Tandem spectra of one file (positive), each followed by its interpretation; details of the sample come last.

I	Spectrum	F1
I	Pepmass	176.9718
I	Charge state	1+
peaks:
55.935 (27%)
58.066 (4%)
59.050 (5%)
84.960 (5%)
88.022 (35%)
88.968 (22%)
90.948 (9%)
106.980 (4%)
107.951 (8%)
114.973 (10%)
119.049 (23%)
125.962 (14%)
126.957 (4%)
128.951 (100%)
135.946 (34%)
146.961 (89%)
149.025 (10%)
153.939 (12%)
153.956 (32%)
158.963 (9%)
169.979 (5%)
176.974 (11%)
Reads as inorganic or metal-containing ion. Estimated probability 0.80. RT = 290 s

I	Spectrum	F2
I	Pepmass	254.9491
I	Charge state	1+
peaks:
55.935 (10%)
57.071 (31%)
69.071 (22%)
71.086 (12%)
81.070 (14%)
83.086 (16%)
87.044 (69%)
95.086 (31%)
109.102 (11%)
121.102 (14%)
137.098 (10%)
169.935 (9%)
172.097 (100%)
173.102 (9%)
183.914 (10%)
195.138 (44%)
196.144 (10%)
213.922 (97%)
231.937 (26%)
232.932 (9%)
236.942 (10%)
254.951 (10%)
Not annotated. RT = 286 s

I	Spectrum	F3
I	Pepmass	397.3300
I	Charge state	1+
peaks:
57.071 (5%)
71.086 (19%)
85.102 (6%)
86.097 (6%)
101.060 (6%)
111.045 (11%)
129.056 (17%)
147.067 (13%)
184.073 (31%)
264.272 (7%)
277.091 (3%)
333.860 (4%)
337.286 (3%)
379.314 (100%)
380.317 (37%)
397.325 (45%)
No annotation. RT = 286 s

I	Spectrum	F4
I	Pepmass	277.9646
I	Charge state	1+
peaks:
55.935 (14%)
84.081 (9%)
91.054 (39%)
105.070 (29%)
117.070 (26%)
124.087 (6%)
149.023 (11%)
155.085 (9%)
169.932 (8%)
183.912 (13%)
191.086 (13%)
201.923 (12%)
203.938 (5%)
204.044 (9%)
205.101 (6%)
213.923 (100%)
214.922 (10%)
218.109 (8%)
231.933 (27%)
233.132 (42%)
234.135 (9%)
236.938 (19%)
Reads as inorganic or metal-containing ion. A better scan would help confirm this. Estimated probability 0.78. RT = 287 s

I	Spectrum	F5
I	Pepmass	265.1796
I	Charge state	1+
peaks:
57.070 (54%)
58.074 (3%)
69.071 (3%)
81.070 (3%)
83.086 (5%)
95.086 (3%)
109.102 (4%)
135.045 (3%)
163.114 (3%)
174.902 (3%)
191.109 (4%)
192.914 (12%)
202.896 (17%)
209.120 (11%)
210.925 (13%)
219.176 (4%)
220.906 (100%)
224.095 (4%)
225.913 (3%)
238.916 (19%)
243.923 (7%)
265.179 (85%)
Best ion formula, uncertain: C16H25O3+. The call may need more than this one scan. Some main peaks are unassigned, so the spectrum may be mixed. RT = 289 s

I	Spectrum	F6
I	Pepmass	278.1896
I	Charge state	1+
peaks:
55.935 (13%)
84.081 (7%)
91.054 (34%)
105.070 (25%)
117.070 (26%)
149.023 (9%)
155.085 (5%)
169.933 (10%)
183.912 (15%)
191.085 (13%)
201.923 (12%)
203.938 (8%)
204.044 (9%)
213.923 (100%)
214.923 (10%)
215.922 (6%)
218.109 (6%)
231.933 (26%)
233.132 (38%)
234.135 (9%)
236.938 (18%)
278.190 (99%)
Composition C20H24N+; not identified further. RT = 282 s

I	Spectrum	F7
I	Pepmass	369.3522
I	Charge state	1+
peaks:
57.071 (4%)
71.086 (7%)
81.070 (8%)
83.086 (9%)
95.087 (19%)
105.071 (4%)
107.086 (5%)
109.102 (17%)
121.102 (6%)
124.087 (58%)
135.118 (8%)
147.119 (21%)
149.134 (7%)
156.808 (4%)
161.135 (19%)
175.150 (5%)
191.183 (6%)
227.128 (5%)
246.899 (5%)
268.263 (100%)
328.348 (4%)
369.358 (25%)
Composition C27H45+; not identified further. A better scan would help confirm this. Some main peaks are unassigned, so the spectrum may be mixed. RT = 287 s

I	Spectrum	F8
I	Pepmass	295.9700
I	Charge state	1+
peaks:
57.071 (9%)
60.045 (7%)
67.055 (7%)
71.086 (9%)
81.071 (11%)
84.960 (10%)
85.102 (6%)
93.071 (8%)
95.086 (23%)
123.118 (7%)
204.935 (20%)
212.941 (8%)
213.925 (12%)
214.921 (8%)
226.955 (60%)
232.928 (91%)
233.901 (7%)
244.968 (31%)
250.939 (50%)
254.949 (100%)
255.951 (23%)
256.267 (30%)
Reads as inorganic or metal-containing ion. Estimated probability 0.80. RT = 285 s

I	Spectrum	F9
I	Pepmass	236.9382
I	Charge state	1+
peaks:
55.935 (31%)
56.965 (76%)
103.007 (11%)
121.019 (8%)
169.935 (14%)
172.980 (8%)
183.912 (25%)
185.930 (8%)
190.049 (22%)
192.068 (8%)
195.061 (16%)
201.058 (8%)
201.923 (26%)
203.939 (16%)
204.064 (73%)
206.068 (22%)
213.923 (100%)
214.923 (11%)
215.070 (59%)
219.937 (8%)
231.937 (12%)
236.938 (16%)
Reads as inorganic or metal-containing ion. Estimated probability 0.80. RT = 282 s

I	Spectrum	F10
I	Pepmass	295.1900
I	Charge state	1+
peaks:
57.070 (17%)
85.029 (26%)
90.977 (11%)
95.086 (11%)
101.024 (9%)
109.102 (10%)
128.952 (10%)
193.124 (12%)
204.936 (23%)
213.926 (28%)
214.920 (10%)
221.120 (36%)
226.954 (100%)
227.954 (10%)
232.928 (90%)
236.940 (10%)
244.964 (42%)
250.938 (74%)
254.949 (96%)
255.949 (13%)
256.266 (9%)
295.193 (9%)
Composition C17H27O4+; not identified further. A better scan would help confirm this. Some main peaks are unassigned, so the spectrum may be mixed. RT = 284 s

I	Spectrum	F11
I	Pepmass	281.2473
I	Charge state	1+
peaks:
55.055 (24%) C4H7+
57.070 (92%) C4H9+
60.045 (16%)
69.070 (93%) C5H9+
71.086 (39%) C5H11+
81.071 (44%) C6H9+
83.086 (100%) C6H11+
85.102 (20%) C6H13+
93.070 (17%) C7H9+
95.086 (76%) C7H11+
97.101 (78%) C7H13+
99.081 (16%) C6H11O+
107.086 (39%) C8H11+
109.102 (48%)
111.118 (24%) C8H15+
121.102 (24%)
133.102 (19%)
135.118 (34%)
172.099 (20%)
200.203 (17%)
240.270 (24%)
242.286 (16%)
Composition C18H33O2+; not identified further. A better scan would help confirm this. Estimated probability 0.95. RT = 293 s

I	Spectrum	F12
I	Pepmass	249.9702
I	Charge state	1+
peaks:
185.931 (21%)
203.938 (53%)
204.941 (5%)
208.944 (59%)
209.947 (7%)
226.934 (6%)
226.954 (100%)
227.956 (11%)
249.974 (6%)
Reads as inorganic or metal-containing ion. Estimated probability 0.80. RT = 286 s

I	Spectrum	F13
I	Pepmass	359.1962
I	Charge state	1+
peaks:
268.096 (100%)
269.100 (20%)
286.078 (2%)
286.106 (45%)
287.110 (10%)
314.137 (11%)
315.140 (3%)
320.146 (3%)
Best ion formula, uncertain: C20H27N2O4+. Some main peaks are unassigned, so the spectrum may be mixed. RT = 281 s

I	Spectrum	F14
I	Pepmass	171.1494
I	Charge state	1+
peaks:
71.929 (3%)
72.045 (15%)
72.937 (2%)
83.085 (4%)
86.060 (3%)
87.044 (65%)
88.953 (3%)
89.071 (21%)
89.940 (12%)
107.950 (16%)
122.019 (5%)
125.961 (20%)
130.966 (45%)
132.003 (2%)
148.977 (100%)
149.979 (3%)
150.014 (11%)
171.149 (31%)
Best ion formula, uncertain: C9H19N2O+. Some main peaks are unassigned, so the spectrum may be mixed. RT = 294 s

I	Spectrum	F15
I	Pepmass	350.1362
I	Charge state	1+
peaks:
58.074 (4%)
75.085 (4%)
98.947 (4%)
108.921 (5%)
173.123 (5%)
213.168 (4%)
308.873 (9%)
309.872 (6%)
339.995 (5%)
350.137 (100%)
Composition C19H21NNaO4+; not identified further. This ion alone may not settle the call. RT = 297 s

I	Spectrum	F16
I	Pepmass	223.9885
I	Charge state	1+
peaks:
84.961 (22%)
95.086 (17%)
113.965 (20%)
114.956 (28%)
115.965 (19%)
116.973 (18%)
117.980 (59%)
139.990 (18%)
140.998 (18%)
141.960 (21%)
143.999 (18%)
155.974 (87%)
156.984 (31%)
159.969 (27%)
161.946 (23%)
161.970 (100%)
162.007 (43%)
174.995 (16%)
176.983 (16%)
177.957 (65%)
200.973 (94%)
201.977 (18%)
Reads as inorganic or metal-containing ion. Estimated probability 0.80. RT = 284 s

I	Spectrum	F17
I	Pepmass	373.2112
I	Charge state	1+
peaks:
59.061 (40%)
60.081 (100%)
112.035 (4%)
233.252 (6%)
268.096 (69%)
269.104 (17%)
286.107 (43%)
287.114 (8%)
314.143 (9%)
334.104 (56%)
Not annotated. RT = 283 s

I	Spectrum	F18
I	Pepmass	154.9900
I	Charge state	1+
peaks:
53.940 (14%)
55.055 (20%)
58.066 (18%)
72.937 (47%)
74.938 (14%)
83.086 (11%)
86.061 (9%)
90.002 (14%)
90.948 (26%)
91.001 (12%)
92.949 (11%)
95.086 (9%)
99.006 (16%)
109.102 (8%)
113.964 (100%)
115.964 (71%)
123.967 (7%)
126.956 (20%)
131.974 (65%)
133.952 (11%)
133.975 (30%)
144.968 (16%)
Reads as inorganic or metal-containing ion. Estimated probability 0.80. RT = 283 s

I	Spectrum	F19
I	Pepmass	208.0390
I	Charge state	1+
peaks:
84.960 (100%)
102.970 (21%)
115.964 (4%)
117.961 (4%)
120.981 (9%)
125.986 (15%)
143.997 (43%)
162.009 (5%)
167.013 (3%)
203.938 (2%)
Likely calcium adduct ion: CaC7H10N3O2+. Estimated probability 0.80. RT = 285 s

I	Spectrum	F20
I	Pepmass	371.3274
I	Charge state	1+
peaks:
57.911 (3%)
59.061 (40%) C2H7N2+
60.082 (21%) C3H10N+
124.088 (6%)
162.838 (4%)
268.096 (31%)
268.236 (8%)
268.263 (100%) C17H34NO+
269.266 (27%)
270.271 (4%)
286.111 (16%)
314.143 (5%)
325.923 (4%)
Best ion formula, uncertain: C21H43N2O3+. A better scan would help confirm this. Estimated probability 0.84. RT = 286 s

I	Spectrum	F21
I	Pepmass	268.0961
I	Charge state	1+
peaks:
55.055 (1%) C4H7+
57.071 (1%)
69.071 (2%)
73.029 (3%) C3H5O2+
83.086 (1%)
95.086 (1%)
101.060 (1%)
109.102 (1%)
121.102 (1%)
172.098 (1%)
184.112 (5%) C13H14N+
186.115 (3%)
203.896 (1%)
212.107 (15%) C14H14NO+
213.112 (1%)
221.908 (5%)
222.907 (1%)
223.903 (1%)
226.955 (4%)
244.968 (2%)
251.205 (1%)
268.096 (100%) precursor
[M+H-H2O]+ of C16H15NO4; best candidate, uncertain: Coumarin 343, O=C(O)c1cc2cc3c4c(c2oc1=O)CCCN4CCC3. Estimated probability 0.51. RT = 285 s.
Chance of each structure for C16H15NO4 [M+H-H2O]+: 0.51 Coumarin 343, O=C(O)c1cc2cc3c4c(c2oc1=O)CCCN4CCC3 | 0.49 something else

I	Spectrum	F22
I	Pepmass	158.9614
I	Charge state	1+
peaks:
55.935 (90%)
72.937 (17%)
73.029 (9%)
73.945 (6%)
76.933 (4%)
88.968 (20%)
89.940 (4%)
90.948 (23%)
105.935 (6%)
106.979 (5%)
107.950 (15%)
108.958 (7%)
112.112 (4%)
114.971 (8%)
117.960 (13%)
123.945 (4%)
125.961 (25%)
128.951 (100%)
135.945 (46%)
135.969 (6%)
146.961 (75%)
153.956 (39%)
Reads as inorganic or metal-containing ion. Estimated probability 0.80. RT = 287 s

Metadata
Instrument: Q Exactive
Preparation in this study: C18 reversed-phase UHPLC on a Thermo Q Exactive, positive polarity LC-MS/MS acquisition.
Sample: run type: standard; method: C18 RP-UHPLC, positive mode, Q Exactive
Project: ONR HumanStudy
Tags: Sleep
